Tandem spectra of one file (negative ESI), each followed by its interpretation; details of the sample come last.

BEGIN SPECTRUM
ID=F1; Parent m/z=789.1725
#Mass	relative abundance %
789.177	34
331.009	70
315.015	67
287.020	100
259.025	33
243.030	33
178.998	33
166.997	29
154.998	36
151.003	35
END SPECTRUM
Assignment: Tentative composition C32H37O23-. Confidence 0.82. Energy setting: 27.5.
Annotated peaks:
m/z 789.177 precursor
m/z 259.025 C13H7O6-
m/z 243.030 C13H7O5-

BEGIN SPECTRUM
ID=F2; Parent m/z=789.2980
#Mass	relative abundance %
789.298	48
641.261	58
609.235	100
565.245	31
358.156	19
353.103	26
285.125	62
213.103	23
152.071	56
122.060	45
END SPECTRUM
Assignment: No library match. No formula scored well. Neutral losses: C6H12O6 to 609.235. Energy setting: 27.5.

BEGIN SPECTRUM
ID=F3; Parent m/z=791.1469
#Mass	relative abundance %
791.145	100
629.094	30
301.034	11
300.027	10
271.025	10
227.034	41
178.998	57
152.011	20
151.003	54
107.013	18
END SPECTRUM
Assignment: Tentative composition C38H31O19-. Confidence 0.83. Energy setting: 27.5.
Annotated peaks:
m/z 791.145 precursor
m/z 629.094 C32H21O14-
m/z 300.027 C15H8O7-•
m/z 227.034 C13H7O4-
m/z 152.011 C7H4O4-•

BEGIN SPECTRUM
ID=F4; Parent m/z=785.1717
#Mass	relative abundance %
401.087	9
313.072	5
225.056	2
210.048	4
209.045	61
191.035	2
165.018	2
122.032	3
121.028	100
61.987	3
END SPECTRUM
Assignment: [M-H]- of C40H34O17; best candidate, uncertain: O=C(O)c1ccc(C(=O)OCCOC(=O)c2ccc(C(=O)OCCOC(=O)c3ccc(C(=O)OCCOC(=O)c4ccc(C(=O)OCCO)cc4)cc3)cc2)cc1. Confidence 0.67. Energy setting: 27.5.
Possible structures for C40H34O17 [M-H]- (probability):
O=C(O)c1ccc(C(=O)OCCOC(=O)c2ccc(C(=O)OCCOC(=O)c3ccc(C(=O)OCCOC(=O)c4ccc(C(=O)OCCO)cc4)cc3)cc2)cc1: 0.67
none of these: 0.33
Annotated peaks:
m/z 401.087 C20H17O9-
m/z 313.072 C17H13O6-
m/z 209.045 C10H9O5-
m/z 121.028 C7H5O2-

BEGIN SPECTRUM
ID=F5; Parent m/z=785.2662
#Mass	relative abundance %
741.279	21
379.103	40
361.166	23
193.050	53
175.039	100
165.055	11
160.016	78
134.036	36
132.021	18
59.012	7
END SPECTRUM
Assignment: Likely formula C39H46O17 ([M-H]-, ion C39H45O17-). Confidence 0.70. Energy setting: 27.5.
Annotated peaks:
m/z 379.103 C18H19O9-
m/z 361.166 C20H25O6-
m/z 193.050 C10H9O4-
m/z 175.039 C10H7O3-
m/z 165.055 C9H9O3-

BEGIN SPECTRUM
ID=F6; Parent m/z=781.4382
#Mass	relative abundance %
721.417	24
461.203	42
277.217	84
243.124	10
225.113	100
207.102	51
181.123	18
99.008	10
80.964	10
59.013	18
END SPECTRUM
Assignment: Tentative composition C41H65O14-. Confidence 0.58. Energy setting: 27.5.
Annotated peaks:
m/z 721.417 C39H61O12- (C2H4O2 lost)
m/z 461.203 C21H33O11-
m/z 277.217 C18H29O2-
m/z 243.124 C12H19O5-
m/z 225.113 C12H17O4-
m/z 207.102 C12H15O3-
m/z 181.123 C11H17O2-

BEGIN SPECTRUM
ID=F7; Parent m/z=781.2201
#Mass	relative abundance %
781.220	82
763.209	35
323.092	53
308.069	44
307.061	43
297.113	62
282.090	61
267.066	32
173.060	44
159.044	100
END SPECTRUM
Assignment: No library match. No formula scored well. Neutral losses: H2O to 763.209. Energy setting: 27.5.

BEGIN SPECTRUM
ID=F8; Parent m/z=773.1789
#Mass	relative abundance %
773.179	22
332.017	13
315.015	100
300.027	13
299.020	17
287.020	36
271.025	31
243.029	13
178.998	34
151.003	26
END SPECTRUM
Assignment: Likely formula C32H38O22 ([M-H]-, ion C32H37O22-). Confidence 0.85. Energy setting: 27.5.
Annotated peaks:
m/z 773.179 precursor
m/z 332.017 C15H8O9-•
m/z 300.027 C15H8O7-•
m/z 243.029 C13H7O5-
